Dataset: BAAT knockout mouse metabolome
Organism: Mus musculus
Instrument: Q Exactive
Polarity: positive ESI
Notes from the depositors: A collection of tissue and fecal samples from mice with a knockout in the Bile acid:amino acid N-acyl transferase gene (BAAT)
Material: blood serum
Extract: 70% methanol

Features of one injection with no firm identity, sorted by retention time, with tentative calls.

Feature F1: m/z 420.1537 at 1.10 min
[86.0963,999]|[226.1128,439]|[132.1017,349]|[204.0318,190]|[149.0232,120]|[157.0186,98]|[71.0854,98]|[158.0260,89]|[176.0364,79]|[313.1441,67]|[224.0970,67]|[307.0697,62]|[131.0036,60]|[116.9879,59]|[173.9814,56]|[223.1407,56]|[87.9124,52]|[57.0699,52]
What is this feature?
Small ions: 132.1017 C6H14NO2+, 86.0963 C5H12N+, 71.0854 C5H11+, 57.0699 C4H9+. Possible markers: 86.0963 (leucine or isoleucine immonium).

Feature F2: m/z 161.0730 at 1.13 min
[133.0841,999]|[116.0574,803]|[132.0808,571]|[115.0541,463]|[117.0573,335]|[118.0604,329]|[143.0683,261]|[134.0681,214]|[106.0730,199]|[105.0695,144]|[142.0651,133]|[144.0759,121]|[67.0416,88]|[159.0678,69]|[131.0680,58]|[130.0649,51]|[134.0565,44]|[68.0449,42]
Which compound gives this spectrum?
Unknown.

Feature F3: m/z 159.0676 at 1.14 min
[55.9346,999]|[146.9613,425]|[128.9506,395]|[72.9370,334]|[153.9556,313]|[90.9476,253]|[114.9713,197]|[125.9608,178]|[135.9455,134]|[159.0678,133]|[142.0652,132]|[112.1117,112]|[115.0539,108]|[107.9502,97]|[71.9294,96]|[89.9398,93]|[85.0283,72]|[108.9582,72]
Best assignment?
Small ions: 142.0652 C10H8N+, 115.0539 C9H7+.

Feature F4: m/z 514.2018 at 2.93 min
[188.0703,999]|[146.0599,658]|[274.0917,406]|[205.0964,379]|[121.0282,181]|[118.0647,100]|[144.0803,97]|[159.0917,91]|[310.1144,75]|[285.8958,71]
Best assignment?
Ion formula probably C22H32N3O11+. Class: Carboxylic acids and derivatives.
Fragment ions: 118.0647: C8H8N+; 121.0282: C7H5O2+; 144.0803: C10H10N+; 146.0599: C9H8NO+; 159.0917: C10H11N2+; 188.0703: C11H10NO2+; 205.0964: C11H13N2O2+; 274.0917: C11H16NO7+

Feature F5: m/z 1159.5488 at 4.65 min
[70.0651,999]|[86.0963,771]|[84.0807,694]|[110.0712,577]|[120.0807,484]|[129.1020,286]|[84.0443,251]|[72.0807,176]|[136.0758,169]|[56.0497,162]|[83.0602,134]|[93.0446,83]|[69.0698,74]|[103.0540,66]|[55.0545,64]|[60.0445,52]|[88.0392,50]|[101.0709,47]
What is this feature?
Small ions: 136.0758 C8H10NO+, 129.1020 C6H13N2O+, 120.0807 C8H10N+, 110.0712 C5H8N3+, 103.0540 C8H7+, 93.0446 C5H5N2+, 86.0963 C5H12N+, 84.0807 C5H10N+, 84.0443 C4H6NO+, 83.0602 C4H7N2+, 72.0807 C4H10N+, 70.0651 C4H8N+, 69.0698 C5H9+, 60.0445 C2H6NO+, 56.0497 C3H6N+, 55.0545 C4H7+. Possible markers: 136.0758 (tyrosine immonium), 120.0807 (phenylalanine immonium), 110.0712 (histidine immonium).

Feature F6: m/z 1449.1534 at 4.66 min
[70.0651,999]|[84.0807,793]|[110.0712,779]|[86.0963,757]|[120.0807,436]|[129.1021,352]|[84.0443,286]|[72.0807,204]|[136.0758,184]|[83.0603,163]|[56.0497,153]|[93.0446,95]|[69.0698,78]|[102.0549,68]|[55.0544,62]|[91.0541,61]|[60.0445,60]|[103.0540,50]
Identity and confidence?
Small ions: 136.0758 C8H10NO+, 129.1021 C6H13N2O+, 120.0807 C8H10N+, 110.0712 C5H8N3+, 102.0549 C4H8NO2+, 93.0446 C5H5N2+, 91.0541 C7H7+, 86.0963 C5H12N+, 84.0807 C5H10N+, 84.0443 C4H6NO+, 83.0603 C4H7N2+, 72.0807 C4H10N+, 70.0651 C4H8N+, 69.0698 C5H9+, 60.0445 C2H6NO+, 56.0497 C3H6N+, 55.0544 C4H7+. Possible markers: 136.0758 (tyrosine immonium), 120.0807 (phenylalanine immonium), 110.0712 (histidine immonium).

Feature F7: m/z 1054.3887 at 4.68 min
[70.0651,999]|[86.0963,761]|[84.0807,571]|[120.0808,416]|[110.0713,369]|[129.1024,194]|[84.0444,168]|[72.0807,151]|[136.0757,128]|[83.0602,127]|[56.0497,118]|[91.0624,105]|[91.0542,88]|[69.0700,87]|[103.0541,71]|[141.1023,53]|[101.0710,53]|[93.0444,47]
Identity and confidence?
Small ions: 141.1023 C7H13N2O+, 136.0757 C8H10NO+, 129.1024 C6H13N2O+, 120.0808 C8H10N+, 110.0713 C5H8N3+, 103.0541 C8H7+, 101.0710 C4H9N2O+, 91.0542 C7H7+, 86.0963 C5H12N+, 84.0807 C5H10N+, 84.0444 C4H6NO+, 83.0602 C4H7N2+, 72.0807 C4H10N+, 70.0651 C4H8N+, 69.0700 C5H9+, 56.0497 C3H6N+. Possible markers: 120.0808 (phenylalanine immonium), 110.0713 (histidine immonium), 86.0963 (leucine or isoleucine immonium).

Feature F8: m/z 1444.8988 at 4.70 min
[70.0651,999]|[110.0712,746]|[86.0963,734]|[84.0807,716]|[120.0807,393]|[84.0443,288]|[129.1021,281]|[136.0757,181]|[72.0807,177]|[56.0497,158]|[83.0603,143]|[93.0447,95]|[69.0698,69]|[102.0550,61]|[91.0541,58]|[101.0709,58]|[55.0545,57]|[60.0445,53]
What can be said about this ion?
Small ions: 136.0757 C8H10NO+, 129.1021 C6H13N2O+, 120.0807 C8H10N+, 110.0712 C5H8N3+, 102.0550 C4H8NO2+, 101.0709 C4H9N2O+, 93.0447 C5H5N2+, 91.0541 C7H7+, 86.0963 C5H12N+, 84.0807 C5H10N+, 84.0443 C4H6NO+, 83.0603 C4H7N2+, 72.0807 C4H10N+, 70.0651 C4H8N+, 69.0698 C5H9+, 60.0445 C2H6NO+, 56.0497 C3H6N+, 55.0545 C4H7+. Possible markers: 136.0757 (tyrosine immonium), 120.0807 (phenylalanine immonium), 110.0712 (histidine immonium).

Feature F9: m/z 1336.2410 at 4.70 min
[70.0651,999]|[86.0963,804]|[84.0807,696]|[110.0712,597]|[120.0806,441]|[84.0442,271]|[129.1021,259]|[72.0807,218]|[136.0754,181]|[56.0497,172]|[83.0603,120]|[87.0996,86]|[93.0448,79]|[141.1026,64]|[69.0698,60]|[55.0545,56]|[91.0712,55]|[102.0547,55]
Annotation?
Small ions: 141.1026 C7H13N2O+, 136.0754 C8H10NO+, 129.1021 C6H13N2O+, 120.0806 C8H10N+, 110.0712 C5H8N3+, 102.0547 C4H8NO2+, 93.0448 C5H5N2+, 86.0963 C5H12N+, 84.0807 C5H10N+, 84.0442 C4H6NO+, 83.0603 C4H7N2+, 72.0807 C4H10N+, 70.0651 C4H8N+, 69.0698 C5H9+, 56.0497 C3H6N+, 55.0545 C4H7+. Possible markers: 136.0754 (tyrosine immonium), 120.0806 (phenylalanine immonium), 110.0712 (histidine immonium).

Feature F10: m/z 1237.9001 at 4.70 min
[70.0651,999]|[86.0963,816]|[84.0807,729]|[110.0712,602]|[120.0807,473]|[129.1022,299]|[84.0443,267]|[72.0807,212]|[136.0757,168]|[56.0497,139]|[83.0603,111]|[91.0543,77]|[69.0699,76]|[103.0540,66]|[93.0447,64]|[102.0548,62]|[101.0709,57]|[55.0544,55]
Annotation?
Small ions: 136.0757 C8H10NO+, 129.1022 C6H13N2O+, 120.0807 C8H10N+, 110.0712 C5H8N3+, 103.0540 C8H7+, 102.0548 C4H8NO2+, 101.0709 C4H9N2O+, 93.0447 C5H5N2+, 91.0543 C7H7+, 86.0963 C5H12N+, 84.0807 C5H10N+, 84.0443 C4H6NO+, 83.0603 C4H7N2+, 72.0807 C4H10N+, 70.0651 C4H8N+, 69.0699 C5H9+, 56.0497 C3H6N+, 55.0544 C4H7+. Possible markers: 136.0757 (tyrosine immonium), 120.0807 (phenylalanine immonium), 110.0712 (histidine immonium).

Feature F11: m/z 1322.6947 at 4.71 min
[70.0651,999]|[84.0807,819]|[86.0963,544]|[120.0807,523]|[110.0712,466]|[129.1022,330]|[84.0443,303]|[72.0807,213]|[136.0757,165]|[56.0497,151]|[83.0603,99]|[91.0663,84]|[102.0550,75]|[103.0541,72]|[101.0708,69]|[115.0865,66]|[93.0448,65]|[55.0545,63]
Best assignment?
Small ions: 136.0757 C8H10NO+, 129.1022 C6H13N2O+, 120.0807 C8H10N+, 115.0865 C5H11N2O+, 110.0712 C5H8N3+, 103.0541 C8H7+, 102.0550 C4H8NO2+, 101.0708 C4H9N2O+, 93.0448 C5H5N2+, 86.0963 C5H12N+, 84.0807 C5H10N+, 84.0443 C4H6NO+, 83.0603 C4H7N2+, 72.0807 C4H10N+, 70.0651 C4H8N+, 56.0497 C3H6N+, 55.0545 C4H7+. Possible markers: 136.0757 (tyrosine immonium), 120.0807 (phenylalanine immonium), 110.0712 (histidine immonium).

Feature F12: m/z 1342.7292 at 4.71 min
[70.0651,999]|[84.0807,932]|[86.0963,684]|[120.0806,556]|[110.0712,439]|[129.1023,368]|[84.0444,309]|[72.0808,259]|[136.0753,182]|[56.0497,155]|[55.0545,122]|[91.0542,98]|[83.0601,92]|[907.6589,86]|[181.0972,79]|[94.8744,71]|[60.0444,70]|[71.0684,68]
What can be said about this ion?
Small ions: 136.0753 C8H10NO+, 129.1023 C6H13N2O+, 120.0806 C8H10N+, 110.0712 C5H8N3+, 91.0542 C7H7+, 86.0963 C5H12N+, 84.0807 C5H10N+, 84.0444 C4H6NO+, 83.0601 C4H7N2+, 72.0808 C4H10N+, 70.0651 C4H8N+, 60.0444 C2H6NO+, 56.0497 C3H6N+, 55.0545 C4H7+. Possible markers: 136.0753 (tyrosine immonium), 120.0806 (phenylalanine immonium), 110.0712 (histidine immonium).

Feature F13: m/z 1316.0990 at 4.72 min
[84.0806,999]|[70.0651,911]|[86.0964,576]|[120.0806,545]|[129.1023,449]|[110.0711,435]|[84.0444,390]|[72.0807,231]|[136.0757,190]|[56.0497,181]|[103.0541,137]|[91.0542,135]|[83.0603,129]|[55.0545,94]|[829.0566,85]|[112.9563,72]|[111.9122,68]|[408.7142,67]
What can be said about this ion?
Small ions: 136.0757 C8H10NO+, 129.1023 C6H13N2O+, 120.0806 C8H10N+, 110.0711 C5H8N3+, 103.0541 C8H7+, 91.0542 C7H7+, 86.0964 C5H12N+, 84.0806 C5H10N+, 84.0444 C4H6NO+, 83.0603 C4H7N2+, 72.0807 C4H10N+, 70.0651 C4H8N+, 56.0497 C3H6N+, 55.0545 C4H7+. Possible markers: 136.0757 (tyrosine immonium), 120.0806 (phenylalanine immonium), 110.0711 (histidine immonium).

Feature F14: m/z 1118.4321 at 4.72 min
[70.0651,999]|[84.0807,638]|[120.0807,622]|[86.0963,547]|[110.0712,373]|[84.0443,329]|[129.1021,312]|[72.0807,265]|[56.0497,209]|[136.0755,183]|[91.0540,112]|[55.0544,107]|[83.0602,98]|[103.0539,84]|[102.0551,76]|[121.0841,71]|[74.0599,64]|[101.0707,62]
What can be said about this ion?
Small ions: 136.0755 C8H10NO+, 129.1021 C6H13N2O+, 120.0807 C8H10N+, 110.0712 C5H8N3+, 103.0539 C8H7+, 102.0551 C4H8NO2+, 101.0707 C4H9N2O+, 91.0540 C7H7+, 86.0963 C5H12N+, 84.0807 C5H10N+, 84.0443 C4H6NO+, 83.0602 C4H7N2+, 74.0599 C3H8NO+, 72.0807 C4H10N+, 70.0651 C4H8N+, 56.0497 C3H6N+, 55.0544 C4H7+. Possible markers: 136.0755 (tyrosine immonium), 120.0807 (phenylalanine immonium), 110.0712 (histidine immonium).

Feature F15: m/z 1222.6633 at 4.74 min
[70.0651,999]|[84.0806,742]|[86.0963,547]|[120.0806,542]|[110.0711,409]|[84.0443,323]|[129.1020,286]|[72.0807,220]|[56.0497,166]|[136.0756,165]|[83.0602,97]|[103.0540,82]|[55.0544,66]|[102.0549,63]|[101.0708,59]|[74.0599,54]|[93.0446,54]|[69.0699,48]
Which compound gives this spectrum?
Small ions: 136.0756 C8H10NO+, 129.1020 C6H13N2O+, 120.0806 C8H10N+, 110.0711 C5H8N3+, 103.0540 C8H7+, 102.0549 C4H8NO2+, 101.0708 C4H9N2O+, 93.0446 C5H5N2+, 86.0963 C5H12N+, 84.0806 C5H10N+, 84.0443 C4H6NO+, 83.0602 C4H7N2+, 74.0599 C3H8NO+, 72.0807 C4H10N+, 70.0651 C4H8N+, 56.0497 C3H6N+, 55.0544 C4H7+. Possible markers: 136.0756 (tyrosine immonium), 120.0806 (phenylalanine immonium), 110.0711 (histidine immonium).

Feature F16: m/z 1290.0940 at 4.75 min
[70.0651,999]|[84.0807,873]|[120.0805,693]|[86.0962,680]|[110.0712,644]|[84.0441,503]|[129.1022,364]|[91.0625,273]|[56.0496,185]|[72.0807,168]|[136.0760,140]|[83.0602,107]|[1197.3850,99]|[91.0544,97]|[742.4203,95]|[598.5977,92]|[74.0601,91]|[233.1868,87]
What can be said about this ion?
Small ions: 136.0760 C8H10NO+, 129.1022 C6H13N2O+, 120.0805 C8H10N+, 110.0712 C5H8N3+, 91.0544 C7H7+, 86.0962 C5H12N+, 84.0807 C5H10N+, 84.0441 C4H6NO+, 83.0602 C4H7N2+, 74.0601 C3H8NO+, 72.0807 C4H10N+, 70.0651 C4H8N+, 56.0496 C3H6N+. Possible markers: 120.0805 (phenylalanine immonium), 110.0712 (histidine immonium), 86.0962 (leucine or isoleucine immonium).

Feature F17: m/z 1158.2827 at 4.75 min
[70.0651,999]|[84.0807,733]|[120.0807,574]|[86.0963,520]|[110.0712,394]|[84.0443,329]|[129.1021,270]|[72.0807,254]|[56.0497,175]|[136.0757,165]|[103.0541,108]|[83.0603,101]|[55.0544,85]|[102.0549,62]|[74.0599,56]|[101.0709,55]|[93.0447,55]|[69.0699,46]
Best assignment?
Small ions: 136.0757 C8H10NO+, 129.1021 C6H13N2O+, 120.0807 C8H10N+, 110.0712 C5H8N3+, 103.0541 C8H7+, 102.0549 C4H8NO2+, 101.0709 C4H9N2O+, 93.0447 C5H5N2+, 86.0963 C5H12N+, 84.0807 C5H10N+, 84.0443 C4H6NO+, 83.0603 C4H7N2+, 74.0599 C3H8NO+, 72.0807 C4H10N+, 70.0651 C4H8N+, 56.0497 C3H6N+, 55.0544 C4H7+. Possible markers: 136.0757 (tyrosine immonium), 120.0807 (phenylalanine immonium), 110.0712 (histidine immonium).

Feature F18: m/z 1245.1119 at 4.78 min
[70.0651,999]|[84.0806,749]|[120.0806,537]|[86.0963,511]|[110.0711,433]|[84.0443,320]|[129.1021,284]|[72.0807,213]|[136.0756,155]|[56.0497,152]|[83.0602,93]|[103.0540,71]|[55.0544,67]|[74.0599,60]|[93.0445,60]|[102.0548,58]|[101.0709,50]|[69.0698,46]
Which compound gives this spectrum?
Small ions: 136.0756 C8H10NO+, 129.1021 C6H13N2O+, 120.0806 C8H10N+, 110.0711 C5H8N3+, 103.0540 C8H7+, 102.0548 C4H8NO2+, 101.0709 C4H9N2O+, 93.0445 C5H5N2+, 86.0963 C5H12N+, 84.0806 C5H10N+, 84.0443 C4H6NO+, 83.0602 C4H7N2+, 74.0599 C3H8NO+, 72.0807 C4H10N+, 70.0651 C4H8N+, 56.0497 C3H6N+, 55.0544 C4H7+. Possible markers: 136.0756 (tyrosine immonium), 120.0806 (phenylalanine immonium), 110.0711 (histidine immonium).

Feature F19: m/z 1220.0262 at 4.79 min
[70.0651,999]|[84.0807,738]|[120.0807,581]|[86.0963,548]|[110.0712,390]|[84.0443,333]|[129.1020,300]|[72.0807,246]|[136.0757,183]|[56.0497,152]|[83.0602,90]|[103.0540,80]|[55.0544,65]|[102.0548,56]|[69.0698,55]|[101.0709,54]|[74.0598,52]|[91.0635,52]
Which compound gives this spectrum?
Small ions: 136.0757 C8H10NO+, 129.1020 C6H13N2O+, 120.0807 C8H10N+, 110.0712 C5H8N3+, 103.0540 C8H7+, 102.0548 C4H8NO2+, 101.0709 C4H9N2O+, 86.0963 C5H12N+, 84.0807 C5H10N+, 84.0443 C4H6NO+, 83.0602 C4H7N2+, 74.0598 C3H8NO+, 72.0807 C4H10N+, 70.0651 C4H8N+, 69.0698 C5H9+, 56.0497 C3H6N+, 55.0544 C4H7+. Possible markers: 136.0757 (tyrosine immonium), 120.0807 (phenylalanine immonium), 110.0712 (histidine immonium).

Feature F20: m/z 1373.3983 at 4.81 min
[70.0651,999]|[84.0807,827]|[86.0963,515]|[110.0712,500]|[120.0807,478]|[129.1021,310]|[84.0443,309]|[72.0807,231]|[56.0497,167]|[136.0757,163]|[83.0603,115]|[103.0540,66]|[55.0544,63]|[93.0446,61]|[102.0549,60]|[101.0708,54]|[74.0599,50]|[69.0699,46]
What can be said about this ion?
Small ions: 136.0757 C8H10NO+, 129.1021 C6H13N2O+, 120.0807 C8H10N+, 110.0712 C5H8N3+, 103.0540 C8H7+, 102.0549 C4H8NO2+, 101.0708 C4H9N2O+, 93.0446 C5H5N2+, 86.0963 C5H12N+, 84.0807 C5H10N+, 84.0443 C4H6NO+, 83.0603 C4H7N2+, 74.0599 C3H8NO+, 72.0807 C4H10N+, 70.0651 C4H8N+, 56.0497 C3H6N+, 55.0544 C4H7+. Possible markers: 136.0757 (tyrosine immonium), 120.0807 (phenylalanine immonium), 110.0712 (histidine immonium).

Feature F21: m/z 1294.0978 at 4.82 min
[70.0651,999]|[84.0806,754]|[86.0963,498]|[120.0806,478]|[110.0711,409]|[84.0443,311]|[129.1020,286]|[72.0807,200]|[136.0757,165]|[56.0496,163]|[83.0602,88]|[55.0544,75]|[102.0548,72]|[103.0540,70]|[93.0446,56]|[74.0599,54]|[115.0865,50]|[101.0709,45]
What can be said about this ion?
Small ions: 136.0757 C8H10NO+, 129.1020 C6H13N2O+, 120.0806 C8H10N+, 115.0865 C5H11N2O+, 110.0711 C5H8N3+, 103.0540 C8H7+, 102.0548 C4H8NO2+, 93.0446 C5H5N2+, 86.0963 C5H12N+, 84.0806 C5H10N+, 84.0443 C4H6NO+, 83.0602 C4H7N2+, 74.0599 C3H8NO+, 72.0807 C4H10N+, 70.0651 C4H8N+, 56.0496 C3H6N+, 55.0544 C4H7+. Possible markers: 136.0757 (tyrosine immonium), 120.0806 (phenylalanine immonium), 110.0711 (histidine immonium).

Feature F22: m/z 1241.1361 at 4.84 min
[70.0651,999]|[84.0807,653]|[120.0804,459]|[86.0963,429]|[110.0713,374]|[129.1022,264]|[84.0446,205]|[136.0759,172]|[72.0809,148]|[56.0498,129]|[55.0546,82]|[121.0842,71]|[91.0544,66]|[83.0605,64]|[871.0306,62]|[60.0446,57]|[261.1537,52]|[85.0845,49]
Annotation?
Small ions: 136.0759 C8H10NO+, 129.1022 C6H13N2O+, 120.0804 C8H10N+, 110.0713 C5H8N3+, 91.0544 C7H7+, 86.0963 C5H12N+, 84.0807 C5H10N+, 84.0446 C4H6NO+, 83.0605 C4H7N2+, 72.0809 C4H10N+, 70.0651 C4H8N+, 60.0446 C2H6NO+, 56.0498 C3H6N+, 55.0546 C4H7+. Possible markers: 136.0759 (tyrosine immonium), 120.0804 (phenylalanine immonium), 110.0713 (histidine immonium).

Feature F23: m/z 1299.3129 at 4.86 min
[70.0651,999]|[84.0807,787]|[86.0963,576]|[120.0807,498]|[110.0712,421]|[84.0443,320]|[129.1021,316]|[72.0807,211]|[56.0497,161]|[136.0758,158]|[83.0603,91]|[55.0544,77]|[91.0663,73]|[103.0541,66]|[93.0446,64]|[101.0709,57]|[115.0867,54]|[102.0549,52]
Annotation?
Small ions: 136.0758 C8H10NO+, 129.1021 C6H13N2O+, 120.0807 C8H10N+, 115.0867 C5H11N2O+, 110.0712 C5H8N3+, 103.0541 C8H7+, 102.0549 C4H8NO2+, 101.0709 C4H9N2O+, 93.0446 C5H5N2+, 86.0963 C5H12N+, 84.0807 C5H10N+, 84.0443 C4H6NO+, 83.0603 C4H7N2+, 72.0807 C4H10N+, 70.0651 C4H8N+, 56.0497 C3H6N+, 55.0544 C4H7+. Possible markers: 136.0758 (tyrosine immonium), 120.0807 (phenylalanine immonium), 110.0712 (histidine immonium).

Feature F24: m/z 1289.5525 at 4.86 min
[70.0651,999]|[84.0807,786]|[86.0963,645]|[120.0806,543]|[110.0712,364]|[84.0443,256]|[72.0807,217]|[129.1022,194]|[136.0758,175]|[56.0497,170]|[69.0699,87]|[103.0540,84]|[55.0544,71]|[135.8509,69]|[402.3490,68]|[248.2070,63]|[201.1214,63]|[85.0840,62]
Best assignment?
Small ions: 136.0758 C8H10NO+, 129.1022 C6H13N2O+, 120.0806 C8H10N+, 110.0712 C5H8N3+, 103.0540 C8H7+, 86.0963 C5H12N+, 84.0807 C5H10N+, 84.0443 C4H6NO+, 72.0807 C4H10N+, 70.0651 C4H8N+, 69.0699 C5H9+, 56.0497 C3H6N+, 55.0544 C4H7+. Possible markers: 136.0758 (tyrosine immonium), 120.0806 (phenylalanine immonium), 110.0712 (histidine immonium).

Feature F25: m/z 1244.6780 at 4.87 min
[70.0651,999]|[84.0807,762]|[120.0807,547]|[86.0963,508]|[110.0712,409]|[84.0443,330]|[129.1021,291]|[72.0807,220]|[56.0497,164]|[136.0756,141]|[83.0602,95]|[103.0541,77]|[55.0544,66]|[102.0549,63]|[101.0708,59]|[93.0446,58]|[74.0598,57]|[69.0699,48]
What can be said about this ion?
Small ions: 136.0756 C8H10NO+, 129.1021 C6H13N2O+, 120.0807 C8H10N+, 110.0712 C5H8N3+, 103.0541 C8H7+, 102.0549 C4H8NO2+, 101.0708 C4H9N2O+, 93.0446 C5H5N2+, 86.0963 C5H12N+, 84.0807 C5H10N+, 84.0443 C4H6NO+, 83.0602 C4H7N2+, 74.0598 C3H8NO+, 72.0807 C4H10N+, 70.0651 C4H8N+, 56.0497 C3H6N+, 55.0544 C4H7+. Possible markers: 120.0807 (phenylalanine immonium), 110.0712 (histidine immonium), 86.0963 (leucine or isoleucine immonium).
